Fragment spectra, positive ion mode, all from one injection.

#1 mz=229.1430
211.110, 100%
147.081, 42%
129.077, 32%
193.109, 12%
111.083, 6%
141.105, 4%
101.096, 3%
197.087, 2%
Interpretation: Best ion formula, uncertain: C12H21O4+. This scan alone may not settle the call. Much of the strong signal is not assigned to this ion. RT = 1.1 min

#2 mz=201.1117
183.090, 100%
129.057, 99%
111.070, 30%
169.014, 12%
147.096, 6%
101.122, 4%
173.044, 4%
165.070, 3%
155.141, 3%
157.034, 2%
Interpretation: Best ion formula, uncertain: C10H17O4+. This scan alone may not settle the call. Much of the strong signal is not assigned to this ion. RT = 1.1 min

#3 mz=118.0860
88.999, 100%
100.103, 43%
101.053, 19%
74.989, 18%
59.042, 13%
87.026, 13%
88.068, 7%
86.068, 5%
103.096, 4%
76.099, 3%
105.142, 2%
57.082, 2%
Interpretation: Best ion formula, uncertain: C5H12NO2+. This scan alone may not settle the call. Much of the strong signal is not assigned to this ion. RT = 1.3 min

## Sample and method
Species: Homo sapiens
Acquired on: LTQ Orbitrap Velos (Thermo Scientific)
Study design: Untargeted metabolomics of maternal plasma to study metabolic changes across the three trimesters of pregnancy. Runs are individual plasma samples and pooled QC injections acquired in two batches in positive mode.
Material: maternal plasma
Project: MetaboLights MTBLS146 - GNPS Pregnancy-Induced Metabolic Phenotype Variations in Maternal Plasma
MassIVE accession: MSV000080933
